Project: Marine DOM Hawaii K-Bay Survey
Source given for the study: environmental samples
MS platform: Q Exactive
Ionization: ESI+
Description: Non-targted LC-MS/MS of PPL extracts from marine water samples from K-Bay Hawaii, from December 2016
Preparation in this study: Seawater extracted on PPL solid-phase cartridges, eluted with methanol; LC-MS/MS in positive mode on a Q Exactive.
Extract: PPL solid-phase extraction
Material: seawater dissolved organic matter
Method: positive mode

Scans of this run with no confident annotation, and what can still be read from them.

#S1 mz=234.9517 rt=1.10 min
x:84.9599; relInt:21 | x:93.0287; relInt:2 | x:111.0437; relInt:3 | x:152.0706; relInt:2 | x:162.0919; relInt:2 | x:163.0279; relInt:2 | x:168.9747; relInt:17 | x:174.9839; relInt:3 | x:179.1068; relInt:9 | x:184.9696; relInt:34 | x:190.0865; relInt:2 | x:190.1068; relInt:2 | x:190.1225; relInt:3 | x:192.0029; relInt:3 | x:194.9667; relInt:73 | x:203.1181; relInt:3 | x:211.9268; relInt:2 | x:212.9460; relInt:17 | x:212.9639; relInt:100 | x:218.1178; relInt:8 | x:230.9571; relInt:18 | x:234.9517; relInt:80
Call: Reads as inorganic or metal-containing ion. Estimated probability 0.80.

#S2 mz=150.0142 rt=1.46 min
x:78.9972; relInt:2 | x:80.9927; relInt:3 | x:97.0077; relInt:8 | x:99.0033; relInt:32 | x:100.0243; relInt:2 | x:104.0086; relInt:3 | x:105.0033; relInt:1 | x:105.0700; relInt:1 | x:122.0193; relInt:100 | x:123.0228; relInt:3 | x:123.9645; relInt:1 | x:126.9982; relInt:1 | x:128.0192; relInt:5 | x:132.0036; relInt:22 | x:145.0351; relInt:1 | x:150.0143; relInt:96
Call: Neutral losses: H2O to 132.0036, CO to 122.0193.

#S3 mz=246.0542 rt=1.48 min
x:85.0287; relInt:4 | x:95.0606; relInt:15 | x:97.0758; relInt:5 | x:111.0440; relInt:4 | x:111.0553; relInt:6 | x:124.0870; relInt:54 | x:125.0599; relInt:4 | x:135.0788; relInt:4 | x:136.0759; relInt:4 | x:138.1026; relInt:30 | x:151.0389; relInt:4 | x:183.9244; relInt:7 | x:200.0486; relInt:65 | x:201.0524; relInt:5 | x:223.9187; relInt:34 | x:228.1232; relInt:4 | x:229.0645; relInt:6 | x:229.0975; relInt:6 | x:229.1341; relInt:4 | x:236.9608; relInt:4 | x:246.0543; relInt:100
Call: Neutral losses: CH2O2 to 200.0486. Low-mass fragments fit 111.0553 C5H7N2O+, 97.0758 C5H9N2+, 95.0606 C5H7N2+, 85.0287 C4H5O2+.

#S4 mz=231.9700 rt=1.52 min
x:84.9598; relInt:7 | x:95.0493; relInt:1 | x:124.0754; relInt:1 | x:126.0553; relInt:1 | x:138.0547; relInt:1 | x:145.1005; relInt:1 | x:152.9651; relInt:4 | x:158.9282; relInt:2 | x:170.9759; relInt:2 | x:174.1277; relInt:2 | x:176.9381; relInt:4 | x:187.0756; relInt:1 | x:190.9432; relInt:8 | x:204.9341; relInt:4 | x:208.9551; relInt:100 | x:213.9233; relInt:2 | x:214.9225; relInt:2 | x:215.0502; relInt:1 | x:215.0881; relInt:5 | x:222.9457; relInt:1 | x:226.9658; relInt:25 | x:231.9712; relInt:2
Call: Reads as inorganic or metal-containing ion. Estimated probability 0.80.

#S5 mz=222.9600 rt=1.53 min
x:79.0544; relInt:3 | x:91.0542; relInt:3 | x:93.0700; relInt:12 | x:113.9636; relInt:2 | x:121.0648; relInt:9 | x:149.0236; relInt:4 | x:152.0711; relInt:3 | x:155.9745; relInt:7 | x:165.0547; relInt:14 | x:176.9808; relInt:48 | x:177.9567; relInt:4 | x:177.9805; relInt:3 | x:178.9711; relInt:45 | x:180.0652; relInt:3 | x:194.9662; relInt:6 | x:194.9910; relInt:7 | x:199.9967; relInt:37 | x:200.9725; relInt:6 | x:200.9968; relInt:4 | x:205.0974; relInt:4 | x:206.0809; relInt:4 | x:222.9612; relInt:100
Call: Reads as inorganic or metal-containing ion. Estimated probability 0.80.

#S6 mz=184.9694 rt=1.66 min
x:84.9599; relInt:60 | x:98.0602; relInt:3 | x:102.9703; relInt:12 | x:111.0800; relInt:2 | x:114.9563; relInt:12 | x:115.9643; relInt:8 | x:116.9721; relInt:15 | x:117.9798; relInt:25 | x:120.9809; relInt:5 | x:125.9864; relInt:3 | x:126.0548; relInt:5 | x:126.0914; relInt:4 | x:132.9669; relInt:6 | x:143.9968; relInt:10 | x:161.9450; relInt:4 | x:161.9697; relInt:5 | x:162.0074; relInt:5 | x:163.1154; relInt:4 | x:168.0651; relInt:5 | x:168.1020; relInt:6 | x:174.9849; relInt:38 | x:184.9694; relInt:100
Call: Reads as inorganic or metal-containing ion. Estimated probability 0.80.

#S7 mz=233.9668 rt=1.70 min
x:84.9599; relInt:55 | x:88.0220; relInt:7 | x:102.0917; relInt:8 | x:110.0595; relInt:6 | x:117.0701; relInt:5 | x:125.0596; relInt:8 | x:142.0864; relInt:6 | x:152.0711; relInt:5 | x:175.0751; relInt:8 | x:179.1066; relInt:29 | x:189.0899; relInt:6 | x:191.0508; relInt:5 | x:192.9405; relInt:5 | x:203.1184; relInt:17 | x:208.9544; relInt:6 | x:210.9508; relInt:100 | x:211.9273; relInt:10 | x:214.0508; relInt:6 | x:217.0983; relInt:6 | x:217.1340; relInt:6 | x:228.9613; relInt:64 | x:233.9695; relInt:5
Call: Reads as inorganic or metal-containing ion. Estimated probability 0.80.

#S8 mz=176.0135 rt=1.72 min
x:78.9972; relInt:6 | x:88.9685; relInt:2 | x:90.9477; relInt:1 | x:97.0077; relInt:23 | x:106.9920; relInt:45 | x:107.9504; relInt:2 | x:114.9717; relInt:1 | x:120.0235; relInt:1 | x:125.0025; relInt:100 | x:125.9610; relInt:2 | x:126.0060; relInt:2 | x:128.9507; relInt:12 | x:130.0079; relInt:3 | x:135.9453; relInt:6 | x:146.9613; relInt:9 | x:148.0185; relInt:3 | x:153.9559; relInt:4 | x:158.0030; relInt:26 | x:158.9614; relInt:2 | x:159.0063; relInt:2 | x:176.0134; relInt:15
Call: Formula candidates: C4H6N3O3S+ (score 0.29, explains 64%). Neutral losses: H2O to 158.0030.

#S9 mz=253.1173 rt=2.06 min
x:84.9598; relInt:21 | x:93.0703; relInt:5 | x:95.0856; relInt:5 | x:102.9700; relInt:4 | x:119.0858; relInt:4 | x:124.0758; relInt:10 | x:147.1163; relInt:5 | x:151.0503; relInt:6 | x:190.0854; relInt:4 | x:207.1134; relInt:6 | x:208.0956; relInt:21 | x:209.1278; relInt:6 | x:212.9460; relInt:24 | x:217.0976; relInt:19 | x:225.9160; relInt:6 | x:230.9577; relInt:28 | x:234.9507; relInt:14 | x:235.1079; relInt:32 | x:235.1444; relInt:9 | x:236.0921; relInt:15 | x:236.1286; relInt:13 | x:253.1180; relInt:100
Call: Best ion formula, uncertain: C12H17N2O4+. Estimated probability 0.81.
Peak formulas, by exact mass: 253.1180 = C12H17N2O4+ precursor | 236.0921 = C12H14NO4+ (loss of NH3) | 235.1079 = C12H15N2O3+ (loss of H2O) | 217.0976 = C12H13N2O2+ (loss of 2 H2O) | 209.1278 = C11H17N2O2+ (loss of CO2) | 208.0956 = C11H14NO3+ (loss of CH3NO) | 207.1134 = C11H15N2O2+ (loss of CH2O2) | 190.0854 = C11H12NO2+ (loss of CH5NO2) | 151.0503 = C7H7N2O2+ | 147.1163 = C11H15+ | 124.0758 = C7H10NO+ | 119.0858 = C9H11+ | 95.0856 = C7H11+ | 93.0703 = C7H9+
Candidates for C12H16N2O4 [M+H]+, with the chance of each: 0.04 (south)-methanocarba-thymidine, Cc1cn(C23CC(O)C(CO)C2C3)c(=O)[nH]c1=O | 0.04 3-Hydroxyhexobarbital, CN1C(=O)N(O)C(=O)C(C)(C2=CCCCC2)C1=O | 0.03 3-ethyl-2,5-pyrazinedipropanoic acid, CCc1nc(CCC(=O)O)cnc1CCC(=O)O | 0.89 none of these

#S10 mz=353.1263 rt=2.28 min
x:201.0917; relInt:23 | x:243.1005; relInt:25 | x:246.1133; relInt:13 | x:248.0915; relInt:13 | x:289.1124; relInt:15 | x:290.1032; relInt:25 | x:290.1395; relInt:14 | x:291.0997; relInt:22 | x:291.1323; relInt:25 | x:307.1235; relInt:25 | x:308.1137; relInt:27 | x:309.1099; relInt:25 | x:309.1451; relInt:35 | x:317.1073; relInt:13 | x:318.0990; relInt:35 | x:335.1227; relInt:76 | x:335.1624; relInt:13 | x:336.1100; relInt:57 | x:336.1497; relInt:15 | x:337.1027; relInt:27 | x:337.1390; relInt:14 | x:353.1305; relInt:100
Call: Neutral losses: 2 H2O to 317.1073, CH2O2 + H2O to 289.1124.

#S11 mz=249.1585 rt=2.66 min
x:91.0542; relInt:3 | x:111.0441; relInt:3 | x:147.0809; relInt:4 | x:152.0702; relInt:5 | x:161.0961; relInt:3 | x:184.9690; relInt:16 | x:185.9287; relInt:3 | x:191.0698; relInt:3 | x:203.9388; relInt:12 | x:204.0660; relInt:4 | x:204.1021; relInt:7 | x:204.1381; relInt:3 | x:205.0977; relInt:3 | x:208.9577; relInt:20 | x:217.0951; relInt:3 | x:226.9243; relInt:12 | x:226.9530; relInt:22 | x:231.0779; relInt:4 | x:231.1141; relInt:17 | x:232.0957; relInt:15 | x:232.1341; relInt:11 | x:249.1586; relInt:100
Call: Best ion formula, uncertain: C12H22N2NaO2+. This ion alone may not settle the call.

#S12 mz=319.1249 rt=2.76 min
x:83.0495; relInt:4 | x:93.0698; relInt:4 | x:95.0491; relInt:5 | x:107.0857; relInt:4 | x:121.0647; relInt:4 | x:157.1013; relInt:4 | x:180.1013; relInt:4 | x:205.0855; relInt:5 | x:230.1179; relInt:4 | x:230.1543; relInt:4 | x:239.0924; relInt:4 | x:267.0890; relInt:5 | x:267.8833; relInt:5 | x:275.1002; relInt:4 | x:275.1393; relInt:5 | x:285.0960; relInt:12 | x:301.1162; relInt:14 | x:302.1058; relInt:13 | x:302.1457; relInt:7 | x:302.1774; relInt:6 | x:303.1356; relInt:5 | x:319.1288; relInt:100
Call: Neutral losses: H2O to 301.1162. Low-mass fragments fit 107.0857 C8H11+, 93.0698 C7H9+, 83.0495 C5H7O+.

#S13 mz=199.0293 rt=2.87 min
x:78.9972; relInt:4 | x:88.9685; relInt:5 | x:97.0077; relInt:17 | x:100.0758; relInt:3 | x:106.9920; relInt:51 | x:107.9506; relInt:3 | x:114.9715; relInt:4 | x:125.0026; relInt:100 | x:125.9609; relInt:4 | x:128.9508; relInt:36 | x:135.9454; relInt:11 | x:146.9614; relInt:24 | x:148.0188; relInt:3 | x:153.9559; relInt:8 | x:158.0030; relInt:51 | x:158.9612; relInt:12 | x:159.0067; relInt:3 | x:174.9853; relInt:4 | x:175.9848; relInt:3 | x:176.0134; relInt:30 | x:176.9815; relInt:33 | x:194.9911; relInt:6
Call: Reads as inorganic or metal-containing ion. This scan alone may not settle the call. Estimated probability 0.78.

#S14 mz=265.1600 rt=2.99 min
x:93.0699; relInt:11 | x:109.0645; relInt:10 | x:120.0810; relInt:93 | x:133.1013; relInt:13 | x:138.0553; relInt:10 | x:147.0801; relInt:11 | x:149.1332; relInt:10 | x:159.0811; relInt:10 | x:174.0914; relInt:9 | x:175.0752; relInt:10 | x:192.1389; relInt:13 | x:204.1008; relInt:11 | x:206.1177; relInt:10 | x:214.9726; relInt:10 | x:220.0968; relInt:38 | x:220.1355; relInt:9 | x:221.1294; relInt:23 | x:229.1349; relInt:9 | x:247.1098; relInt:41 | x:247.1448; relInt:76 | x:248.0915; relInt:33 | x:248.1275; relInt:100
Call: Low-mass fragments fit 133.1013 C10H13+, 93.0699 C7H9+.

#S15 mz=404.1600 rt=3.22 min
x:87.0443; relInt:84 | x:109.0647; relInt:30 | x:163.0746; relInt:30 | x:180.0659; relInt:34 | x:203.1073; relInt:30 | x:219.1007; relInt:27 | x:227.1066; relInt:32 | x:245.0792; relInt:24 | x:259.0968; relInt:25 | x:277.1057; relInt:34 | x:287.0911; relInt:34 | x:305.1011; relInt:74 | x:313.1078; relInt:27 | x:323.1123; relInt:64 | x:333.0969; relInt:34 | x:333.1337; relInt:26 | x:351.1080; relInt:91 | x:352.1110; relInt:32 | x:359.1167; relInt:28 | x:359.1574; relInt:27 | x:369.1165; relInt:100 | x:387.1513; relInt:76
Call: Low-mass fragments fit 87.0443 C4H7O2+.

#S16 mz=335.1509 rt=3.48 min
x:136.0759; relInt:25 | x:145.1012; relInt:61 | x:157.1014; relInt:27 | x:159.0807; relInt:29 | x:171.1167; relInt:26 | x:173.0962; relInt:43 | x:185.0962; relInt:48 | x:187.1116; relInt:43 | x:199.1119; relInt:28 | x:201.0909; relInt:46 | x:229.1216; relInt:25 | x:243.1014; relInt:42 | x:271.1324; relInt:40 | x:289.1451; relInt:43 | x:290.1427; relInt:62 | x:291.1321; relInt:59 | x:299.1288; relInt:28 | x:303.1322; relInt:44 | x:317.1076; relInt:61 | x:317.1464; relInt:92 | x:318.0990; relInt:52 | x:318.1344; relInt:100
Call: Neutral losses: 2 H2O to 299.1288, CH2O2 to 289.1451. Low-mass fragments fit 171.1167 C13H15+, 157.1014 C12H13+, 145.1012 C11H13+.

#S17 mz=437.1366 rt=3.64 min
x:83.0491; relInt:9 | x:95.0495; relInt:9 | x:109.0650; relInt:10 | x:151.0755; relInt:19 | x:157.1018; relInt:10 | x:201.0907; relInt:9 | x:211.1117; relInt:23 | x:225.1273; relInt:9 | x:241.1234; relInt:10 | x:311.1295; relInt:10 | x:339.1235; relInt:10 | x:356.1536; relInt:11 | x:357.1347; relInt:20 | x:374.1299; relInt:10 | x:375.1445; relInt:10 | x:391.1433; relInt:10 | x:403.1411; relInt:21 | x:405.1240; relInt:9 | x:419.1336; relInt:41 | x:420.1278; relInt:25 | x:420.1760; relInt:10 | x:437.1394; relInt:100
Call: Low-mass fragments fit 157.1018 C12H13+.

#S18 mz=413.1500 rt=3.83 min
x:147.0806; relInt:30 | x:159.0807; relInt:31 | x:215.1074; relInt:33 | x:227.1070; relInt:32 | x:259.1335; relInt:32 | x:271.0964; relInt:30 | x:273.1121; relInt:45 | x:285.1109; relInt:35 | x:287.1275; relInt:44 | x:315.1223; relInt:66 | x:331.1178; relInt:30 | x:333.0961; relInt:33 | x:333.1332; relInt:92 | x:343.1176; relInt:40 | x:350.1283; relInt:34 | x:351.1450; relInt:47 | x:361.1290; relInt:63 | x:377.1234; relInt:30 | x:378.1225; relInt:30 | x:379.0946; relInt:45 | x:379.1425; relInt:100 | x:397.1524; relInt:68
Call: Reads as metal adduct ion. Estimated probability 0.52.

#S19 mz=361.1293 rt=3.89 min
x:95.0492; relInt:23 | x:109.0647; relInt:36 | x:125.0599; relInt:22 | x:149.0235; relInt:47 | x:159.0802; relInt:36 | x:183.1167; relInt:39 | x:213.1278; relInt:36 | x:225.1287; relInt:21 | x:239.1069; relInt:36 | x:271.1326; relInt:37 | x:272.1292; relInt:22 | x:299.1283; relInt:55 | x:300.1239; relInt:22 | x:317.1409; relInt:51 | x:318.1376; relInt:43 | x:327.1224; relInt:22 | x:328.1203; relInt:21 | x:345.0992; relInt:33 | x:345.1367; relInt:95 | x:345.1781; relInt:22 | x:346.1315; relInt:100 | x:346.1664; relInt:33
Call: Neutral losses: CO2 to 317.1409.

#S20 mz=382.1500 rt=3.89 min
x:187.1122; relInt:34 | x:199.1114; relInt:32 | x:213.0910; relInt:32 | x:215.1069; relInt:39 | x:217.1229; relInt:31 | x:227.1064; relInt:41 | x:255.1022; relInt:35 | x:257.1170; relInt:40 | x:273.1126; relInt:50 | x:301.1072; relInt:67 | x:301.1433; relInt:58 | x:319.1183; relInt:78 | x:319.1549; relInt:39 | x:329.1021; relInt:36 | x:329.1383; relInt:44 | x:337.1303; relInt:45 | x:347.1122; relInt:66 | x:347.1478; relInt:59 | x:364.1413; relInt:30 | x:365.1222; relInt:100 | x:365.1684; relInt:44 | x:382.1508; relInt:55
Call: Reads as calcium adduct ion (CaC14H30O9+). Estimated probability 0.55.

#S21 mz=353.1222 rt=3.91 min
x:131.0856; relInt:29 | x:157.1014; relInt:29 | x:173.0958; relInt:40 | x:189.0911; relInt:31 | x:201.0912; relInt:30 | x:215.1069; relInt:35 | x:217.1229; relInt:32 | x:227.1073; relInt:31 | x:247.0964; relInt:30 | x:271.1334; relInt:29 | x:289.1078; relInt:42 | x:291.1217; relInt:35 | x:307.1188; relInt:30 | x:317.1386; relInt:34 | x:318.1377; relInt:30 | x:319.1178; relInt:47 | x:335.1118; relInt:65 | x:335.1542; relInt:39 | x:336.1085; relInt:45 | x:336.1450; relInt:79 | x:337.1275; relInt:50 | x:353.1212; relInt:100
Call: Best ion formula, uncertain: C17H21O8+. This ion alone may not settle the call. Estimated probability 0.56.
Peak formulas, by exact mass: 353.1212 = C17H21O8+ precursor | 335.1118 = C17H19O7+ (loss of H2O) | 307.1188 = C16H19O6+ (loss of CH2O2) | 291.1217 = C16H19O5+ (loss of CH2O3) | 289.1078 = C16H17O5+ (loss of CH2O2 + H2O) | 247.0964 = C14H15O4+ | 227.1073 = C15H15O2+ | 217.1229 = C14H17O2+ | 215.1069 = C14H15O2+ | 201.0912 = C13H13O2+ | 189.0911 = C12H13O2+ | 173.0958 = C12H13O+ | 157.1014 = C12H13+ | 131.0856 = C10H11+

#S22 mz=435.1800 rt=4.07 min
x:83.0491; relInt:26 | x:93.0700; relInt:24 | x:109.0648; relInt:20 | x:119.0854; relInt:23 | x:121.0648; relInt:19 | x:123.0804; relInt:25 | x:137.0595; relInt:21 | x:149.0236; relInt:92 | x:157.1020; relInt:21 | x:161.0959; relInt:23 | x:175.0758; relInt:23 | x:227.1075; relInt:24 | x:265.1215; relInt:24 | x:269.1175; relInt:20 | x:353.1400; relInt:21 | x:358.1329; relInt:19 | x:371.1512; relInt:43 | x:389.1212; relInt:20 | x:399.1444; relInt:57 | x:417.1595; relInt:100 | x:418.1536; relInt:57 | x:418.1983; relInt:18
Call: Neutral losses: NH3 to 418.1536. Low-mass fragments fit 157.1020 C12H13+, 119.0854 C9H11+, 93.0700 C7H9+.
